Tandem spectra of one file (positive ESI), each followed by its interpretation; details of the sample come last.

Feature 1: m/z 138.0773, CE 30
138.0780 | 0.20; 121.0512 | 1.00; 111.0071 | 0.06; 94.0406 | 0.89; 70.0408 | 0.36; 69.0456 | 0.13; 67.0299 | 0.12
Likely formula C5H7N5 ([M+H]+, ion C5H8N5+). The spectrum may be mixed. Eluted at 807 s.
Assigned peaks: 67.0299 C3H3N2+; 69.0456 C3H5N2+; 94.0406 C4H4N3+; 121.0512 C5H5N4+; 138.0780 C5H8N5+ precursor

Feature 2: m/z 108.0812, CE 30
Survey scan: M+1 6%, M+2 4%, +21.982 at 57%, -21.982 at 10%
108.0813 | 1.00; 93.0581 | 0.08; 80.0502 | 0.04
Tentative composition C7H10N+. Eluted at 805 s.
Structure candidates for C7H9N [M+H]+, most likely first: 0.07 3-ethylpyridine, CCc1cccnc1; 0.07 4-Methylaniline, Cc1ccc(N)cc1; 0.04 2-ethylpyridine, CCc1ccccn1; 0.82 other
Assigned peaks: 80.0502 C5H6N+; 93.0581 C6H7N+•; 108.0813 C7H10N+ precursor

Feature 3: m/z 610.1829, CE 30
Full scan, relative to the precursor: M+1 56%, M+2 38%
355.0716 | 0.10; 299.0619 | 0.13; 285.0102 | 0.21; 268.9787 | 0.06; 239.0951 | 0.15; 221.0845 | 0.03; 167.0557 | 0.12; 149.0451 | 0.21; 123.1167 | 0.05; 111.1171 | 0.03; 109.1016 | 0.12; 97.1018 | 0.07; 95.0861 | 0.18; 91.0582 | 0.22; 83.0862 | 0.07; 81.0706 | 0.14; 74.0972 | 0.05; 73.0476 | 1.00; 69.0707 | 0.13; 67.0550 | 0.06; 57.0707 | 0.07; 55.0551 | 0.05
Likely siloxane background ion. Eluted at 808 s.

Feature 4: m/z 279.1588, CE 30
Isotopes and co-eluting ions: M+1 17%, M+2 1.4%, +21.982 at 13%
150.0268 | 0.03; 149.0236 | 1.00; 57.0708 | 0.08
Tentatively Dibutyl phthalate, CCCCOC(=O)c1ccccc1C(=O)OCCCC or a related isomer (C16H22O4, [M+H]+). Class: Benzene and substituted derivatives. Eluted at 805 s.
Structure candidates for C16H22O4 [M+H]+, most likely first: 0.68 Dibutyl phthalate, CCCCOC(=O)c1ccccc1C(=O)OCCCC; 0.09 Diisobutyl phthalate, CC(C)COC(=O)c1ccccc1C(=O)OCC(C)C; 0.23 other
Assigned peaks: 57.0708 C4H9+; 149.0236 C8H5O3+

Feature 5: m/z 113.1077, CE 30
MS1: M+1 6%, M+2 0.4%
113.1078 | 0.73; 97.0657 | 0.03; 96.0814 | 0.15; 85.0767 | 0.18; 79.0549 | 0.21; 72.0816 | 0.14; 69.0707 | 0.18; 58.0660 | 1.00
Likely formula C6H12N2 ([M+H]+, ion C6H13N2+). Eluted at 806 s.
Assigned peaks: 58.0660 C3H8N+; 69.0707 C5H9+; 72.0816 C4H10N+; 85.0767 C4H9N2+; 96.0814 C6H10N+; 113.1078 C6H13N2+ precursor

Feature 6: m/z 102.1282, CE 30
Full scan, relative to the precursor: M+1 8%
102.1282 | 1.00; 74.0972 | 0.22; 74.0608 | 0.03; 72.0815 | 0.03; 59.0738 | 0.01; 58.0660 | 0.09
[M+H]+ of C6H15N, probably Triethylamine, CCN(CC)CC. Class: Organonitrogen compounds. Eluted at 805 s.
Structure candidates for C6H15N [M+H]+, most likely first: 0.77 Triethylamine, CCN(CC)CC; 0.23 other
Assigned peaks: 58.0660 C3H8N+; 72.0815 C4H10N+; 74.0972 C4H12N+; 102.1282 C6H16N+ precursor

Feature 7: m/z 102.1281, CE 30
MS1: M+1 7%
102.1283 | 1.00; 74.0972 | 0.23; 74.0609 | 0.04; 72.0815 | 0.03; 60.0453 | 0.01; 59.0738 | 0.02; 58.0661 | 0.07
[M+H]+ of C6H15N, probably Triethylamine, CCN(CC)CC. Eluted at 811 s.
Structure candidates for C6H15N [M+H]+, most likely first: 0.76 Triethylamine, CCN(CC)CC; 0.24 other
Assigned peaks: 58.0661 C3H8N+; 72.0815 C4H10N+; 74.0972 C4H12N+; 102.1283 C6H16N+ precursor

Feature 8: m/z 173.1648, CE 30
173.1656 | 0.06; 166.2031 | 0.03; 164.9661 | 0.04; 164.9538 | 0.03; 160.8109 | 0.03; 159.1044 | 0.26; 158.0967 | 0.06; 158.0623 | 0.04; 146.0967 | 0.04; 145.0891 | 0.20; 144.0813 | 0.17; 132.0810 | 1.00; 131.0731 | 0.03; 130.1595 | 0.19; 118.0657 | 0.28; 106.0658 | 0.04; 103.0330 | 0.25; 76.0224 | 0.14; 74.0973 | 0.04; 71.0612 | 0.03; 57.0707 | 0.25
Tentative composition C9H21N2O+. The call may need more than this one scan. Much of the strong signal is not assigned to this ion. The spectrum may be mixed. Eluted at 811 s.

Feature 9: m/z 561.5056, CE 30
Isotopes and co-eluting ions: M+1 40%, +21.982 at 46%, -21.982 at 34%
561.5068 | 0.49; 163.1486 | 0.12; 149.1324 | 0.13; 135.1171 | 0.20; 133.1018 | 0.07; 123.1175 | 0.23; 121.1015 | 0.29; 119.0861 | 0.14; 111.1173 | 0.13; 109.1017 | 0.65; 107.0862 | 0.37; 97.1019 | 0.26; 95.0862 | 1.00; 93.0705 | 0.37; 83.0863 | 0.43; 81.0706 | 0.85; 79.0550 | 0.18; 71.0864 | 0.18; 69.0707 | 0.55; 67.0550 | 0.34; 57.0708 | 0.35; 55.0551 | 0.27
Small ions: 163.1486 C12H19+, 149.1324 C11H17+, 135.1171 C10H15+, 133.1018 C10H13+, 123.1175 C9H15+, 121.1015 C9H13+, 119.0861 C9H11+, 111.1173 C8H15+, 109.1017 C8H13+, 107.0862 C8H11+, 97.1019 C7H13+, 95.0862 C7H11+, 93.0705 C7H9+, 83.0863 C6H11+, 81.0706 C6H9+, 79.0550 C6H7+, 71.0864 C5H11+, 69.0707 C5H9+, 67.0550 C5H7+, 57.0708 C4H9+, 55.0551 C4H7+. Tentative formulas, best first: C37H69OS+ (100% of fragment height). Eluted at 805 s.

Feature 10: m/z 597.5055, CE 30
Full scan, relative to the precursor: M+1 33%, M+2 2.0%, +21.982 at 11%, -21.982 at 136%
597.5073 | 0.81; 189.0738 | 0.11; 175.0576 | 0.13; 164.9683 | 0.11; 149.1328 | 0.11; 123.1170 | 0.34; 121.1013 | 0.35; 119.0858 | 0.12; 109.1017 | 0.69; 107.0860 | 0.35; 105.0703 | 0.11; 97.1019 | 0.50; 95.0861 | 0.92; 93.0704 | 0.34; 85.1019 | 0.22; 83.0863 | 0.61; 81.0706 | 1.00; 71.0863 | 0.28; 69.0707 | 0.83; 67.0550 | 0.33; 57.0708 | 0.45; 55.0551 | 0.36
Small ions: 149.1328 C11H17+, 123.1170 C9H15+, 121.1013 C9H13+, 119.0858 C9H11+, 109.1017 C8H13+, 107.0860 C8H11+, 105.0703 C8H9+, 97.1019 C7H13+, 95.0861 C7H11+, 93.0704 C7H9+, 85.1019 C6H13+, 83.0863 C6H11+, 81.0706 C6H9+, 71.0863 C5H11+, 69.0707 C5H9+, 67.0550 C5H7+, 57.0708 C4H9+, 55.0551 C4H7+. Eluted at 809 s.

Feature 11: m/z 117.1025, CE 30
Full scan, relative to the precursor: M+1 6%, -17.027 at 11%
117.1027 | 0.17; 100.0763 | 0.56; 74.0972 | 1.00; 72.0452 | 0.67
[M+H]+ of C5H12N2O, probably 1,1-diethylurea, CCN(CC)C(N)=O. Class: Organic carbonic acids and derivatives. Eluted at 806 s.
Structure candidates for C5H12N2O [M+H]+, most likely first: 0.75 1,1-diethylurea, CCN(CC)C(N)=O; 0.25 other
Assigned peaks: 72.0452 C3H6NO+; 74.0972 C4H12N+; 100.0763 C5H10NO+; 117.1027 C5H13N2O+ precursor

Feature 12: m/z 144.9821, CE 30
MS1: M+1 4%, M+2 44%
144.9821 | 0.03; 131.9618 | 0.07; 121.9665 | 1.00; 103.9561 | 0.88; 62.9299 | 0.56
Likely inorganic or metal-containing ion. Eluted at 809 s.

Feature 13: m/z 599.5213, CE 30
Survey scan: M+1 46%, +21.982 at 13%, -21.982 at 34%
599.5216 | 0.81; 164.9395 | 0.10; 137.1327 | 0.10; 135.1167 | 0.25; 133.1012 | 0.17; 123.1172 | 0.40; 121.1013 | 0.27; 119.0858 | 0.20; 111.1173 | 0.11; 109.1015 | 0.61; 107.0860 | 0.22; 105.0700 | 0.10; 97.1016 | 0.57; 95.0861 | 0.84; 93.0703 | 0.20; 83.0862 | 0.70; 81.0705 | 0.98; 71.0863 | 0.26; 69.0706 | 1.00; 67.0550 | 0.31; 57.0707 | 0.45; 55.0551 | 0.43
Small ions: 137.1327 C10H17+, 135.1167 C10H15+, 133.1012 C10H13+, 123.1172 C9H15+, 121.1013 C9H13+, 119.0858 C9H11+, 111.1173 C8H15+, 109.1015 C8H13+, 107.0860 C8H11+, 105.0700 C8H9+, 97.1016 C7H13+, 95.0861 C7H11+, 93.0703 C7H9+, 83.0862 C6H11+, 81.0705 C6H9+, 71.0863 C5H11+, 69.0706 C5H9+, 67.0550 C5H7+, 57.0707 C4H9+, 55.0551 C4H7+. Eluted at 806 s.

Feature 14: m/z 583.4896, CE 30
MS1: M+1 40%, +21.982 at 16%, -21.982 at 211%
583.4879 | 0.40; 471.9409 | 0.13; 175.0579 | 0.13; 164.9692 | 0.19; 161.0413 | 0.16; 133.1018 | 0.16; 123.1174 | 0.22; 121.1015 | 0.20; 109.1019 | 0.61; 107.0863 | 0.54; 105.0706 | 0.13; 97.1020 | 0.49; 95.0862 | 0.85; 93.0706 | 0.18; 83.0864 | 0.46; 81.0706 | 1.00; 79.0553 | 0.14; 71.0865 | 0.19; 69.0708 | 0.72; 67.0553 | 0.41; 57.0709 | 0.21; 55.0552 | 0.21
Small ions: 133.1018 C10H13+, 123.1174 C9H15+, 121.1015 C9H13+, 109.1019 C8H13+, 107.0863 C8H11+, 105.0706 C8H9+, 97.1020 C7H13+, 95.0862 C7H11+, 93.0706 C7H9+, 83.0864 C6H11+, 81.0706 C6H9+, 79.0553 C6H7+, 71.0865 C5H11+, 69.0708 C5H9+, 67.0553 C5H7+, 55.0552 C4H7+. Eluted at 809 s.

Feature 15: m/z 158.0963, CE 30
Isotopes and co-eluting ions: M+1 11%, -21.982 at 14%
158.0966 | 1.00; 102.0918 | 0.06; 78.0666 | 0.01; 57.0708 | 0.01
Tentative composition C11H12N+. A better scan would help confirm this. Eluted at 811 s.

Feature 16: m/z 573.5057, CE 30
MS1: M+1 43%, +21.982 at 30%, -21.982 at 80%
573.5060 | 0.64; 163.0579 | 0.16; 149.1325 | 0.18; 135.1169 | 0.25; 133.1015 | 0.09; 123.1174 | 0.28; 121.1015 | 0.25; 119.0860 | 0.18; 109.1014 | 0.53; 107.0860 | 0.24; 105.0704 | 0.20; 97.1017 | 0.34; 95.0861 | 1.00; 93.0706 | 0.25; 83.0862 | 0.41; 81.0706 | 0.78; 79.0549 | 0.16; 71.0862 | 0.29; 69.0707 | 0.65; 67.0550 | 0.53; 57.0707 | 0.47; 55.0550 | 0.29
Small ions: 149.1325 C11H17+, 135.1169 C10H15+, 133.1015 C10H13+, 123.1174 C9H15+, 121.1015 C9H13+, 119.0860 C9H11+, 109.1014 C8H13+, 107.0860 C8H11+, 105.0704 C8H9+, 97.1017 C7H13+, 95.0861 C7H11+, 93.0706 C7H9+, 83.0862 C6H11+, 81.0706 C6H9+, 79.0549 C6H7+, 71.0862 C5H11+, 69.0707 C5H9+, 67.0550 C5H7+, 57.0707 C4H9+, 55.0550 C4H7+. Tentative formulas, best first: C38H69OS+ (100% of fragment height). Eluted at 806 s.

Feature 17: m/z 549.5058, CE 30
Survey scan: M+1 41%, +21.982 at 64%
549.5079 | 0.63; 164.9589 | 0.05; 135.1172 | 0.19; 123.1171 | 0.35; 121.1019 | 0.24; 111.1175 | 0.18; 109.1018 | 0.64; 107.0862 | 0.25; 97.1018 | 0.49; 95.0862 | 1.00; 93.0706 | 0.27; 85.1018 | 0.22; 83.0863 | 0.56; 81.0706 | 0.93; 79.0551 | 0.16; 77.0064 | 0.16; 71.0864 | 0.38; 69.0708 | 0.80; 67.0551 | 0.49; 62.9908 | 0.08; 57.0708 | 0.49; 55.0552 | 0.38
Small ions: 135.1172 C10H15+, 123.1171 C9H15+, 121.1019 C9H13+, 111.1175 C8H15+, 109.1018 C8H13+, 107.0862 C8H11+, 97.1018 C7H13+, 95.0862 C7H11+, 93.0706 C7H9+, 85.1018 C6H13+, 83.0863 C6H11+, 81.0706 C6H9+, 79.0551 C6H7+, 71.0864 C5H11+, 69.0708 C5H9+, 67.0551 C5H7+, 57.0708 C4H9+, 55.0552 C4H7+. Tentative formulas, best first: C36H69OS+ (100% of fragment height). Eluted at 812 s.

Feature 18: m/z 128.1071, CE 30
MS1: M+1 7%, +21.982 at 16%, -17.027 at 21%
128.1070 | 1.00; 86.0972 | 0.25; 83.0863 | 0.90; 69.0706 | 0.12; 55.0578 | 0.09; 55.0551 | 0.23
Tentatively N-Cyclohexylformamide, O=CNC1CCCCC1 (C7H13NO, [M+H]+). Eluted at 807 s.
Structure candidates for C7H13NO [M+H]+, most likely first: 0.54 N-Cyclohexylformamide, O=CNC1CCCCC1; 0.04 Cyclohexanecarboxamide, NC(=O)C1CCCCC1; 0.42 other
Assigned peaks: 55.0551 C4H7+; 69.0706 C5H9+; 83.0863 C6H11+; 86.0972 C5H12N+; 128.1070 C7H14NO+ precursor

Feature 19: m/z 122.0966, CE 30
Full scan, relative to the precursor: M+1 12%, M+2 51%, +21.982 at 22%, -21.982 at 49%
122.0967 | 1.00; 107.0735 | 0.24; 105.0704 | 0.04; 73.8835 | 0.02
Likely formula C8H11N ([M+H]+, ion C8H12N+). Eluted at 812 s.
Structure candidates for C8H11N [M+H]+, most likely first: 0.30 3,5-Xylidine, Cc1cc(C)cc(N)c1; 0.14 N,N-Dimethylaniline, CN(C)c1ccccc1; 0.12 2,4-Dimethylaniline, Cc1ccc(N)c(C)c1; 0.09 2,5-Xylidine, Cc1ccc(C)c(N)c1; 0.35 other
Assigned peaks: 105.0704 C8H9+; 107.0735 C7H9N+•; 122.0967 C8H12N+ precursor

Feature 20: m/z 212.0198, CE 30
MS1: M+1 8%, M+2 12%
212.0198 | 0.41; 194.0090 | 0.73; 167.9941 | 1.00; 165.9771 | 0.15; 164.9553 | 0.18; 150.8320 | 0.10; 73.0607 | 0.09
Ion formula C9H10NOS2+; adduct and structure open. A better scan would help confirm this. Eluted at 806 s.

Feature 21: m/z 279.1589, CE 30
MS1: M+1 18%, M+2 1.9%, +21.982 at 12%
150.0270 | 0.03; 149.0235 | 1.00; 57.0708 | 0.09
Tentatively Dibutyl phthalate, CCCCOC(=O)c1ccccc1C(=O)OCCCC or a related isomer (C16H22O4, [M+H]+). Class: Benzene and substituted derivatives. Eluted at 812 s.
Structure candidates for C16H22O4 [M+H]+, most likely first: 0.68 Dibutyl phthalate, CCCCOC(=O)c1ccccc1C(=O)OCCCC; 0.09 Diisobutyl phthalate, CC(C)COC(=O)c1ccccc1C(=O)OCC(C)C; 0.23 other
Assigned peaks: 57.0708 C4H9+; 149.0235 C8H5O3+

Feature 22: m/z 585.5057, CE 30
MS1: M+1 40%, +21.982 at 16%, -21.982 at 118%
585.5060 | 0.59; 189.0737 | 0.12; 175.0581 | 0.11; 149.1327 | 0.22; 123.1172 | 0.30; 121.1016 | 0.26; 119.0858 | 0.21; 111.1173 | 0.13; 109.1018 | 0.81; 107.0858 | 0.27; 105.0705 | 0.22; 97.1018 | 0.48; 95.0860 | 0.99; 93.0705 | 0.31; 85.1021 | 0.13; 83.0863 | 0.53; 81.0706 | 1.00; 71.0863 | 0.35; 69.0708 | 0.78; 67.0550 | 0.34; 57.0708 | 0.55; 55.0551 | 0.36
Small ions: 149.1327 C11H17+, 123.1172 C9H15+, 121.1016 C9H13+, 119.0858 C9H11+, 111.1173 C8H15+, 109.1018 C8H13+, 107.0858 C8H11+, 105.0705 C8H9+, 97.1018 C7H13+, 95.0860 C7H11+, 93.0705 C7H9+, 85.1021 C6H13+, 83.0863 C6H11+, 81.0706 C6H9+, 71.0863 C5H11+, 69.0708 C5H9+, 67.0550 C5H7+, 57.0708 C4H9+, 55.0551 C4H7+. Eluted at 808 s.

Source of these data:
Species: Homo sapiens
Mass spectrometer: Thermo Q Exactive Orbitrap
Strain: 5637 bladder cancer cell line
Method: positive mode, reversed phase
Time: 24 h
Material: cultured cells
Sample: chromatography: Reversed phase; Acquity UPLC HSS T3 (150 x 2.1mm,1.8um); sample source: T24 cells
Project: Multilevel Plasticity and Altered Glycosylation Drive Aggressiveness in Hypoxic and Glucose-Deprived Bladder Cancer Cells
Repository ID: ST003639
